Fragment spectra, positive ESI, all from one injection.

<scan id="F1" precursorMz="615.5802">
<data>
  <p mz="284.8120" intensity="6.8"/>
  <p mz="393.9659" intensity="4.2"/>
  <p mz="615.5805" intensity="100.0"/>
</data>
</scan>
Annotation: Composition C38H76N2NaO2+; not identified further. This ion alone may not settle the call. It comes off at 9.8 min.

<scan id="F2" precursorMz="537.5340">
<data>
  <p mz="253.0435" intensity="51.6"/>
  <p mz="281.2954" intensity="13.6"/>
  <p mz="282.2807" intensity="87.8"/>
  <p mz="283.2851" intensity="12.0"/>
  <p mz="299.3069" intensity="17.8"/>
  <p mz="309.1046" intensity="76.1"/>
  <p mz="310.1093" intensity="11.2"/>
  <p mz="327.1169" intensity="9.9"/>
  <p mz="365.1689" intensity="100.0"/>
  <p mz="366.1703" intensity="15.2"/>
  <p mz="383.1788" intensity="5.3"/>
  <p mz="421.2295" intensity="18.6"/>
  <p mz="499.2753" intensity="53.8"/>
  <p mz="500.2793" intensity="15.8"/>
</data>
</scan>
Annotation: Composition C34H69N2O2+; not identified further. Much of the strong signal is not assigned to this ion. It comes off at 9.9 min.

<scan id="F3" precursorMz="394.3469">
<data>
  <p mz="134.0971" intensity="11.0" ion="C9H12N+"/>
  <p mz="322.2469" intensity="4.4"/>
  <p mz="394.3462" intensity="100.0" ion="precursor"/>
</data>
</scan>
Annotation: Tentatively DODPA, CC(C)(C)CC(C)(C)c1ccc(Nc2ccc(C(C)(C)CC(C)(C)C)cc2)cc1 (C28H43N, [M+H]+). Likely class: Benzene and substituted derivatives. (p = 0.57). It comes off at 10.1 min.
Structure candidates for C28H43N [M+H]+, most likely first: DODPA, CC(C)(C)CC(C)(C)c1ccc(Nc2ccc(C(C)(C)CC(C)(C)C)cc2)cc1, p=57%; CCCCCC(C)(C)c1ccc(Nc2ccc(C(C)(C)CCCCC)cc2)cc1, p=4%; none of these, p=39%

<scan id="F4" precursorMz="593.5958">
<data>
  <p mz="309.3279" intensity="18.9" ion="C20H41N2+"/>
  <p mz="310.3105" intensity="100.0" ion="C20H40NO+"/>
  <p mz="311.3166" intensity="26.4"/>
  <p mz="327.3391" intensity="29.6" ion="C20H43N2O+"/>
  <p mz="328.3385" intensity="6.2"/>
  <p mz="329.3500" intensity="3.9"/>
  <p mz="411.1929" intensity="3.0"/>
  <p mz="590.5358" intensity="3.1"/>
  <p mz="591.3889" intensity="3.2"/>
  <p mz="593.6001" intensity="7.2" ion="precursor"/>
</data>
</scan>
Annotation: Likely CCCCCCCCCCCCCCCCCC(=O)NCCNC(=O)CCCCCCCCCCCCCCCCC or a close isomer (C38H76N2O2, [M+H]+). (p = 0.75). It comes off at 10.2 min.
Structure candidates for C38H76N2O2 [M+H]+, most likely first: CCCCCCCCCCCCCCCCCC(=O)NCCNC(=O)CCCCCCCCCCCCCCCCC, p=75%; none of these, p=25%

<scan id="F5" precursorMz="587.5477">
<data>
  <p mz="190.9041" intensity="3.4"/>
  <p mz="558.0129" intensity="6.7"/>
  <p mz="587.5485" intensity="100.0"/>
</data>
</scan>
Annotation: Composition C36H72N2NaO2+; not identified further. This ion alone may not settle the call. It comes off at 10.3 min.

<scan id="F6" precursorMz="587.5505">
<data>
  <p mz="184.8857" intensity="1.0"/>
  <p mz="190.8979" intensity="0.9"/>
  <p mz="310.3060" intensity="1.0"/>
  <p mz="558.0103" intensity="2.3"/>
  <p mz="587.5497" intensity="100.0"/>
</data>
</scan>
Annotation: Composition C36H72N2NaO2+; not identified further. This ion alone may not settle the call. It comes off at 10.3 min.

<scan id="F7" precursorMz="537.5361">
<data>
  <p mz="281.2939" intensity="16.6"/>
  <p mz="282.2809" intensity="100.0" ion="C18H36NO+"/>
  <p mz="283.2837" intensity="25.3"/>
  <p mz="299.3058" intensity="18.6" ion="C18H39N2O+"/>
  <p mz="300.3083" intensity="3.7"/>
  <p mz="309.1040" intensity="6.1"/>
  <p mz="318.7940" intensity="8.6"/>
  <p mz="336.8030" intensity="6.1"/>
  <p mz="363.1675" intensity="3.6"/>
  <p mz="363.7878" intensity="5.5"/>
  <p mz="365.1695" intensity="3.5"/>
  <p mz="381.8029" intensity="5.6"/>
  <p mz="408.7864" intensity="5.7"/>
  <p mz="471.7959" intensity="3.4"/>
</data>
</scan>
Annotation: [M+H]+ of C34H68N2O2; a weak lead is N-[2-(hexadecanoylamino)ethyl]hexadecanamide, CCCCCCCCCCCCCCCC(=O)NCCNC(=O)CCCCCCCCCCCCCCC or something close to it. (p = 0.65). It comes off at 10.3 min.
Structure candidates for C34H68N2O2 [M+H]+, most likely first: N-[2-(hexadecanoylamino)ethyl]hexadecanamide, CCCCCCCCCCCCCCCC(=O)NCCNC(=O)CCCCCCCCCCCCCCC, p=65%; none of these, p=35%

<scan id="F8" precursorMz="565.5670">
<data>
  <p mz="281.2957" intensity="17.7" ion="C18H37N2+"/>
  <p mz="282.2799" intensity="100.0" ion="C18H36NO+"/>
  <p mz="283.2831" intensity="20.6"/>
  <p mz="299.3057" intensity="20.8" ion="C18H39N2O+"/>
  <p mz="300.3087" intensity="4.8"/>
  <p mz="309.3273" intensity="16.3" ion="C20H41N2+"/>
  <p mz="310.3112" intensity="96.9" ion="C20H40NO+"/>
  <p mz="311.3141" intensity="22.5"/>
  <p mz="327.3376" intensity="20.0" ion="C20H43N2O+"/>
  <p mz="328.3414" intensity="4.4"/>
  <p mz="565.5666" intensity="6.3" ion="precursor"/>
</data>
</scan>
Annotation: Likely N-[2-(hexadecanoylamino)ethyl]octadecanamide, CCCCCCCCCCCCCCCCCC(=O)NCCNC(=O)CCCCCCCCCCCCCCC or a close isomer (C36H72N2O2, [M+H]+). Likely class: Fatty Acyls. (p = 0.73). It comes off at 10.4 min.
Structure candidates for C36H72N2O2 [M+H]+, most likely first: N-[2-(hexadecanoylamino)ethyl]octadecanamide, CCCCCCCCCCCCCCCCCC(=O)NCCNC(=O)CCCCCCCCCCCCCCC, p=73%; none of these, p=27%

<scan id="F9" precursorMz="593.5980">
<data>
  <p mz="236.2366" intensity="6.7"/>
  <p mz="264.2690" intensity="53.7" ion="C18H34N+"/>
  <p mz="265.2746" intensity="8.4"/>
  <p mz="282.2819" intensity="10.6"/>
  <p mz="299.0592" intensity="5.3"/>
  <p mz="309.3226" intensity="12.5"/>
  <p mz="310.3108" intensity="100.0" ion="C20H40NO+"/>
  <p mz="311.3166" intensity="14.3"/>
  <p mz="312.3256" intensity="4.5" ion="C20H42NO+"/>
  <p mz="327.3411" intensity="26.9"/>
  <p mz="355.0689" intensity="8.4"/>
  <p mz="433.2941" intensity="9.4"/>
  <p mz="434.3062" intensity="6.2"/>
  <p mz="590.5673" intensity="4.8"/>
</data>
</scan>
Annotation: [M+H]+ of C38H76N2O2; a weak lead is CCCCCCCCCCCCCCCCCC(=O)NCCNC(=O)CCCCCCCCCCCCCCCCC or something close to it. Likely class: Fatty Acyls. A better scan would help confirm this. (p = 0.70). It comes off at 10.6 min.
Structure candidates for C38H76N2O2 [M+H]+, most likely first: CCCCCCCCCCCCCCCCCC(=O)NCCNC(=O)CCCCCCCCCCCCCCCCC, p=70%; none of these, p=30%

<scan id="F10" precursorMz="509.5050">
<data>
  <p mz="226.2157" intensity="18.6"/>
  <p mz="253.2642" intensity="11.8" ion="C16H33N2+"/>
  <p mz="254.2484" intensity="100.0" ion="C16H32NO+"/>
  <p mz="255.2519" intensity="18.6"/>
  <p mz="271.2761" intensity="12.2" ion="C16H35N2O+"/>
  <p mz="272.2792" intensity="4.4"/>
  <p mz="281.2956" intensity="15.1" ion="C18H37N2+"/>
  <p mz="282.2802" intensity="92.9" ion="C18H36NO+"/>
  <p mz="283.2838" intensity="19.1"/>
  <p mz="299.3051" intensity="17.4" ion="C18H39N2O+"/>
  <p mz="300.3091" intensity="3.6"/>
  <p mz="309.3312" intensity="3.7"/>
  <p mz="310.3117" intensity="20.9" ion="C20H40NO+"/>
  <p mz="311.3163" intensity="4.1"/>
</data>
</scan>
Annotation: [M+H]+ of C32H64N2O2; a weak lead is N-[2-(tetradecanoylamino)ethyl]hexadecanamide, CCCCCCCCCCCCCCCC(=O)NCCNC(=O)CCCCCCCCCCCCC or something close to it. Likely class: Fatty Acyls. (p = 0.50). It comes off at 10.9 min.
Structure candidates for C32H64N2O2 [M+H]+, most likely first: N-[2-(tetradecanoylamino)ethyl]hexadecanamide, CCCCCCCCCCCCCCCC(=O)NCCNC(=O)CCCCCCCCCCCCC, p=50%; none of these, p=50%

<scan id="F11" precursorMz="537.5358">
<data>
  <p mz="281.2954" intensity="18.9" ion="C18H37N2+"/>
  <p mz="282.2794" intensity="100.0" ion="C18H36NO+"/>
  <p mz="283.2832" intensity="25.7"/>
  <p mz="299.3061" intensity="20.7" ion="C18H39N2O+"/>
  <p mz="318.7918" intensity="11.5"/>
  <p mz="336.8075" intensity="3.4"/>
  <p mz="363.1765" intensity="3.6"/>
  <p mz="363.7908" intensity="9.7"/>
  <p mz="365.1630" intensity="3.7"/>
  <p mz="381.8001" intensity="5.1"/>
  <p mz="408.7866" intensity="10.8"/>
  <p mz="426.7960" intensity="5.5"/>
  <p mz="453.7854" intensity="8.4"/>
  <p mz="489.8063" intensity="3.2"/>
</data>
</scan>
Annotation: [M+H]+ of C34H68N2O2; a weak lead is N-[2-(hexadecanoylamino)ethyl]hexadecanamide, CCCCCCCCCCCCCCCC(=O)NCCNC(=O)CCCCCCCCCCCCCCC or something close to it. Likely class: Fatty Acyls. (p = 0.65). It comes off at 10.9 min.
Structure candidates for C34H68N2O2 [M+H]+, most likely first: N-[2-(hexadecanoylamino)ethyl]hexadecanamide, CCCCCCCCCCCCCCCC(=O)NCCNC(=O)CCCCCCCCCCCCCCC, p=65%; none of these, p=35%

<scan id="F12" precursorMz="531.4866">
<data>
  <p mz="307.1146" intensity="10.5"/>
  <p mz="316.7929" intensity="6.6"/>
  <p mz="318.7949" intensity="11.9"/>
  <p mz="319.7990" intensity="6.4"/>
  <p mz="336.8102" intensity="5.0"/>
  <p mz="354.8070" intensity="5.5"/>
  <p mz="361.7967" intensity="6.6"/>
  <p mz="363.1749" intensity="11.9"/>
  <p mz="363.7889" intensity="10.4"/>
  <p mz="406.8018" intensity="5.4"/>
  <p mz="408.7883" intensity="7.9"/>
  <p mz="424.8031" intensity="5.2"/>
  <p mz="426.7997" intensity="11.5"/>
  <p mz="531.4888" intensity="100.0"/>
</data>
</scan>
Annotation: Composition C32H64N2NaO2+; not identified further. This ion alone may not settle the call. It comes off at 10.9 min.

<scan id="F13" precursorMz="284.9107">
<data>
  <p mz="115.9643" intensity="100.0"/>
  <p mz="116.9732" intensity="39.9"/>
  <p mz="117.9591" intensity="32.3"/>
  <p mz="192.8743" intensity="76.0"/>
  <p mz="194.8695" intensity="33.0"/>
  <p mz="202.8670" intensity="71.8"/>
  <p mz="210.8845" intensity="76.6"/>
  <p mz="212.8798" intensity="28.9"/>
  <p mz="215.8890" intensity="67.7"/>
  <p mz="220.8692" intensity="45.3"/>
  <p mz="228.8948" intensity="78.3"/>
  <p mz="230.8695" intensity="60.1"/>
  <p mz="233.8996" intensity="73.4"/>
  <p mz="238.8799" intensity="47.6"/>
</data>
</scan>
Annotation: Likely inorganic or metal-containing ion. (p = 0.80). It comes off at 10.9 min.

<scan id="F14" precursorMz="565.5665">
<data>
  <p mz="281.2967" intensity="18.1" ion="C18H37N2+"/>
  <p mz="282.2799" intensity="100.0" ion="C18H36NO+"/>
  <p mz="283.2843" intensity="17.9"/>
  <p mz="299.3065" intensity="22.4" ion="C18H39N2O+"/>
  <p mz="300.3131" intensity="4.1"/>
  <p mz="309.3266" intensity="12.1" ion="C20H41N2+"/>
  <p mz="310.3113" intensity="97.2" ion="C20H40NO+"/>
  <p mz="311.3160" intensity="23.4"/>
  <p mz="327.3352" intensity="18.4"/>
  <p mz="328.3405" intensity="5.0"/>
  <p mz="565.5651" intensity="7.7" ion="precursor"/>
</data>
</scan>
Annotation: Likely N-[2-(hexadecanoylamino)ethyl]octadecanamide, CCCCCCCCCCCCCCCCCC(=O)NCCNC(=O)CCCCCCCCCCCCCCC or a close isomer (C36H72N2O2, [M+H]+). Likely class: Fatty Acyls. (p = 0.73). It comes off at 10.9 min.
Structure candidates for C36H72N2O2 [M+H]+, most likely first: N-[2-(hexadecanoylamino)ethyl]octadecanamide, CCCCCCCCCCCCCCCCCC(=O)NCCNC(=O)CCCCCCCCCCCCCCC, p=73%; none of these, p=27%

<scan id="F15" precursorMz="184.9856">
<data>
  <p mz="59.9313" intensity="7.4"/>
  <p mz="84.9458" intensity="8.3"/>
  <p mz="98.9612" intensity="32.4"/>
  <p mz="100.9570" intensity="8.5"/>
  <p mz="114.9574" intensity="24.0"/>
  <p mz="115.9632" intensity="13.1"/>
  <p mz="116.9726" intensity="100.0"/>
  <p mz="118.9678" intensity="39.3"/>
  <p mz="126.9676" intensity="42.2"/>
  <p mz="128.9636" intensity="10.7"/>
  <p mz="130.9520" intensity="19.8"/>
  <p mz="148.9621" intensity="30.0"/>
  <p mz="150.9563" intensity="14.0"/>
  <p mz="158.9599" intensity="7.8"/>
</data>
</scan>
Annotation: Likely inorganic or metal-containing ion. (p = 0.80). It comes off at 11.2 min.

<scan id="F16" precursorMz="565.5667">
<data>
  <p mz="115.9635" intensity="9.3"/>
  <p mz="117.9590" intensity="4.4"/>
  <p mz="281.2950" intensity="10.8" ion="C18H37N2+"/>
  <p mz="282.2796" intensity="78.6" ion="C18H36NO+"/>
  <p mz="283.2829" intensity="17.7"/>
  <p mz="299.3053" intensity="18.9" ion="C18H39N2O+"/>
  <p mz="300.3086" intensity="7.7"/>
  <p mz="309.3241" intensity="19.8"/>
  <p mz="310.3105" intensity="100.0" ion="C20H40NO+"/>
  <p mz="311.3174" intensity="15.1"/>
  <p mz="327.3373" intensity="13.8" ion="C20H43N2O+"/>
  <p mz="565.5592" intensity="6.7"/>
</data>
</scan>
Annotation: Likely N-[2-(hexadecanoylamino)ethyl]octadecanamide, CCCCCCCCCCCCCCCCCC(=O)NCCNC(=O)CCCCCCCCCCCCCCC or a close isomer (C36H72N2O2, [M+H]+). Likely class: Fatty Acyls. (p = 0.73). It comes off at 11.4 min.
Structure candidates for C36H72N2O2 [M+H]+, most likely first: N-[2-(hexadecanoylamino)ethyl]octadecanamide, CCCCCCCCCCCCCCCCCC(=O)NCCNC(=O)CCCCCCCCCCCCCCC, p=73%; none of these, p=27%

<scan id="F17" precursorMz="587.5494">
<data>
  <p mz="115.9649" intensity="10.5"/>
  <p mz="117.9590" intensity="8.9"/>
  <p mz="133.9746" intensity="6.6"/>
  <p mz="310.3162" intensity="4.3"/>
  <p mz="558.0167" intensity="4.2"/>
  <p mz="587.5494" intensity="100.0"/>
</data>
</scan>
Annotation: Composition C36H72N2NaO2+; not identified further. This ion alone may not settle the call. It comes off at 11.4 min.

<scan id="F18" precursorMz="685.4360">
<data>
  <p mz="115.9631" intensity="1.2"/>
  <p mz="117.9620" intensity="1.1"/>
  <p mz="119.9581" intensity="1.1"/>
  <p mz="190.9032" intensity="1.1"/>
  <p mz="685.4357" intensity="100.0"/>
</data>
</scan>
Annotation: Tentative composition C42H63NaO4P+. A better scan would help confirm this. It comes off at 11.4 min.

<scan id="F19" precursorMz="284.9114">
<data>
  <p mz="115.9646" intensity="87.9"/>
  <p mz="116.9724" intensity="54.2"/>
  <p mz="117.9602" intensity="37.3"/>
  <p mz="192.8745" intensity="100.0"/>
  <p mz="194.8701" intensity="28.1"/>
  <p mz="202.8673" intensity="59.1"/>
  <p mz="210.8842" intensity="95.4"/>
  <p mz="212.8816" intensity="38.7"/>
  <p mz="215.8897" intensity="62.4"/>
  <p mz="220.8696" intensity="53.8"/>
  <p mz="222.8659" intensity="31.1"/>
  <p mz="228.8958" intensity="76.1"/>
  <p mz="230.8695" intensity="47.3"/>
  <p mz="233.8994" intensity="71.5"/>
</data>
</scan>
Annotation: Likely inorganic or metal-containing ion. (p = 0.80). It comes off at 11.5 min.

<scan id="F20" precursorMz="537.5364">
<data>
  <p mz="281.2958" intensity="16.9" ion="C18H37N2+"/>
  <p mz="282.2801" intensity="100.0" ion="C18H36NO+"/>
  <p mz="283.2835" intensity="20.4"/>
  <p mz="299.3062" intensity="20.5" ion="C18H39N2O+"/>
  <p mz="300.3093" intensity="4.2"/>
</data>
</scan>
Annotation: [M+H]+ of C34H68N2O2; a weak lead is N-[2-(hexadecanoylamino)ethyl]hexadecanamide, CCCCCCCCCCCCCCCC(=O)NCCNC(=O)CCCCCCCCCCCCCCC or something close to it. Likely class: Fatty Acyls. (p = 0.68). It comes off at 11.7 min.
Structure candidates for C34H68N2O2 [M+H]+, most likely first: N-[2-(hexadecanoylamino)ethyl]hexadecanamide, CCCCCCCCCCCCCCCC(=O)NCCNC(=O)CCCCCCCCCCCCCCC, p=68%; none of these, p=32%

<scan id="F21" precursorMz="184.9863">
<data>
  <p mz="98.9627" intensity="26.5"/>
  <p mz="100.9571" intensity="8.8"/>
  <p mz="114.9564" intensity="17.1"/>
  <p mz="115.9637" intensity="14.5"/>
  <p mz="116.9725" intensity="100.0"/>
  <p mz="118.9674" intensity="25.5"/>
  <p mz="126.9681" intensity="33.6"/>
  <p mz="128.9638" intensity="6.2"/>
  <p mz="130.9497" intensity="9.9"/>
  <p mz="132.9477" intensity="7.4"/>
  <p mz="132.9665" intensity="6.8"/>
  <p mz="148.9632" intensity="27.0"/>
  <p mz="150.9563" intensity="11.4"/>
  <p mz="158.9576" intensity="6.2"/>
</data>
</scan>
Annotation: Likely inorganic or metal-containing ion. (p = 0.80). It comes off at 11.8 min.

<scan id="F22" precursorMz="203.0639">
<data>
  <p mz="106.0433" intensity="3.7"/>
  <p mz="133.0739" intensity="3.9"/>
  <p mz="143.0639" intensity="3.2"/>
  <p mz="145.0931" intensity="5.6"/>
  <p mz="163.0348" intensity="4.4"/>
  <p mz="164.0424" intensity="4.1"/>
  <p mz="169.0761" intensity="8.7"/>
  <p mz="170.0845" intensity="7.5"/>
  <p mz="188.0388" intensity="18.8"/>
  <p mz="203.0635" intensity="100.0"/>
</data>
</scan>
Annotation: Composition C11H11N2S+; not identified further. A better scan would help confirm this. It comes off at 12.2 min.

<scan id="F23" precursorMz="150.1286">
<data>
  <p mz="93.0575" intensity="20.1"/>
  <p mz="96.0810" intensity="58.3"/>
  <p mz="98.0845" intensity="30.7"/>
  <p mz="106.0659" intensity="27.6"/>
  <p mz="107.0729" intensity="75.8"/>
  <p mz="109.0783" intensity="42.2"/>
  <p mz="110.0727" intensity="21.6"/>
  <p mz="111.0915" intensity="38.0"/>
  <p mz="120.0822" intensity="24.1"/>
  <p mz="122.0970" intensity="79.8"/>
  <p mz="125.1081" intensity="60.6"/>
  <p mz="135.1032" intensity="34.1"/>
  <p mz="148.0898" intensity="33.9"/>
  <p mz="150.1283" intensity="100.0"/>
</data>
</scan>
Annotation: Composition C10H16N+; not identified further. It comes off at 12.2 min.

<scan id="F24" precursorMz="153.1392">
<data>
  <p mz="96.0819" intensity="10.9" ion="C6H10N+ (loss of C3H7N)"/>
  <p mz="98.0847" intensity="3.3"/>
  <p mz="108.0778" intensity="1.4"/>
  <p mz="110.0814" intensity="0.8"/>
  <p mz="111.0920" intensity="6.1" ion="C6H11N2+ (loss of C3H6)"/>
  <p mz="112.0981" intensity="1.4"/>
  <p mz="116.0597" intensity="1.5"/>
  <p mz="123.0925" intensity="1.3" ion="C7H11N2+ (loss of C2H6)"/>
  <p mz="124.0951" intensity="0.8"/>
  <p mz="125.1078" intensity="8.2" ion="C7H13N2+ (loss of C2H4)"/>
  <p mz="126.1115" intensity="1.0"/>
  <p mz="136.0859" intensity="1.4"/>
  <p mz="137.1072" intensity="1.1" ion="C8H13N2+ (loss of CH4)"/>
  <p mz="153.1389" intensity="100.0" ion="precursor"/>
</data>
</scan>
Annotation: Composition C9H17N2+; not identified further. Likely class: Azepanes. A better scan would help confirm this. (p = 0.95). It comes off at 12.2 min.

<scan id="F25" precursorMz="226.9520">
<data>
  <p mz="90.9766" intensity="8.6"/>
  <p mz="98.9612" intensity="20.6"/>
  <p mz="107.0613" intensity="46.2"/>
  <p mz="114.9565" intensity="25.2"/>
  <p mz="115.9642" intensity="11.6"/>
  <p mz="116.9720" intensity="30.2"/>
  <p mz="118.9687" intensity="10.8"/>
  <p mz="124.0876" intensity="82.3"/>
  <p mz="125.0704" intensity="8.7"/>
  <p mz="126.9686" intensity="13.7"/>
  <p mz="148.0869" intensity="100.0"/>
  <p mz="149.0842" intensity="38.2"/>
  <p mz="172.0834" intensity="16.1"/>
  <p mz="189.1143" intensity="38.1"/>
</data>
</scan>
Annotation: Likely inorganic or metal-containing ion. A better scan would help confirm this. (p = 0.78). It comes off at 12.2 min.

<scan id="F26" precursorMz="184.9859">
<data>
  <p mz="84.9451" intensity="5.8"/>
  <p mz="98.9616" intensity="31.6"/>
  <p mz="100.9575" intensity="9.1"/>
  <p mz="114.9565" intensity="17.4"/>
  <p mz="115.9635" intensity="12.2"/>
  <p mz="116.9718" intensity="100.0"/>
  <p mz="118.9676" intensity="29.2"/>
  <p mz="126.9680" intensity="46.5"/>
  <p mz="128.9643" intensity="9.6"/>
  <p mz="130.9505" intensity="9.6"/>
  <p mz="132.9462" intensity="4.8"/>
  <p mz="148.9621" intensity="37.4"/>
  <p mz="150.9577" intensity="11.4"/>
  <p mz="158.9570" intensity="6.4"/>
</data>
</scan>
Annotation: Likely inorganic or metal-containing ion. (p = 0.80). It comes off at 12.2 min.

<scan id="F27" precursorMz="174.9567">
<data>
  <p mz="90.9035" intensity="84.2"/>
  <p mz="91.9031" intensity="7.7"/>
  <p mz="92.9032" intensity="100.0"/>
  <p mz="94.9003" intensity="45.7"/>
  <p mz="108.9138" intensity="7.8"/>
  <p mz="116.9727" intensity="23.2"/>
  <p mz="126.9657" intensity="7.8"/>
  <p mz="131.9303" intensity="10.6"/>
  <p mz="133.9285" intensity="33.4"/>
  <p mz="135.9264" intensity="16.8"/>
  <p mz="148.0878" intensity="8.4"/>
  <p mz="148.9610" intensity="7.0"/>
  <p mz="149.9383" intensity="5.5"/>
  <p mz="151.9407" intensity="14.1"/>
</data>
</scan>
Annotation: Likely inorganic or metal-containing ion. (p = 0.80). It comes off at 12.3 min.

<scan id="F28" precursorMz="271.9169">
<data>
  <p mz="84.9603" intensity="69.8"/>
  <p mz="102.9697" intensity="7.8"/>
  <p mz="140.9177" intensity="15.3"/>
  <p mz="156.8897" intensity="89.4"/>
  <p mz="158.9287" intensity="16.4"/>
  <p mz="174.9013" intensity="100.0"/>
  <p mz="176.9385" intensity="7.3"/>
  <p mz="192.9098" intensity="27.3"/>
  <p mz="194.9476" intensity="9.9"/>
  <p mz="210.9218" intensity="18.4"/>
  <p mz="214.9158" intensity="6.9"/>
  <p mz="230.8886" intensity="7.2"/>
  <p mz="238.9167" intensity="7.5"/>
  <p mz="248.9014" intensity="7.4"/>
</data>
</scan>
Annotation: Likely inorganic or metal-containing ion. (p = 0.80). It comes off at 12.4 min.

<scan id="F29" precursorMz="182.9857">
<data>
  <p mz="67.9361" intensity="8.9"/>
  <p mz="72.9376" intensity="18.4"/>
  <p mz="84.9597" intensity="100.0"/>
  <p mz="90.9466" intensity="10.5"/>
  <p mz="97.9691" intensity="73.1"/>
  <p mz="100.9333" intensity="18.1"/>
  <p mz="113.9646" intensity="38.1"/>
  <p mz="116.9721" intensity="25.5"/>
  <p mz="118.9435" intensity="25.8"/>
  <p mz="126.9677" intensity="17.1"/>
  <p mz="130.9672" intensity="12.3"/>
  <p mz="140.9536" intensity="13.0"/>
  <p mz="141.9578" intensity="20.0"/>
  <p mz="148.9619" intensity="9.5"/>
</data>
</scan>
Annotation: Likely inorganic or metal-containing ion. (p = 0.80). It comes off at 12.4 min.

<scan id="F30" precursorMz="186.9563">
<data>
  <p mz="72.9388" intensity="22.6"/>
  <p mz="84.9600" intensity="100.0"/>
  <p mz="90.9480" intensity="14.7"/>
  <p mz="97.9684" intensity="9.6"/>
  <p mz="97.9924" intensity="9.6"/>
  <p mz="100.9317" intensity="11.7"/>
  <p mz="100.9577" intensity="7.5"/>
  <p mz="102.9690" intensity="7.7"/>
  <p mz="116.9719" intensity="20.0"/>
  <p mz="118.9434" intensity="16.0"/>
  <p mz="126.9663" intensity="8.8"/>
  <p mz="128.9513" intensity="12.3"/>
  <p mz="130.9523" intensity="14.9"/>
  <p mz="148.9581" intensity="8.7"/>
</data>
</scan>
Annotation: Likely inorganic or metal-containing ion. (p = 0.80). It comes off at 12.4 min.

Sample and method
Sample origin: Acinonyx jubatus
Mass spectrometer: maXis
Study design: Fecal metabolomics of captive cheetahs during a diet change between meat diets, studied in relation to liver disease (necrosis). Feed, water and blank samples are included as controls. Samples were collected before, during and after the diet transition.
Treatment: original diet (Special Beef)
Material: feces
Method: C18 positive ESI maXis
Health: healthy
Title: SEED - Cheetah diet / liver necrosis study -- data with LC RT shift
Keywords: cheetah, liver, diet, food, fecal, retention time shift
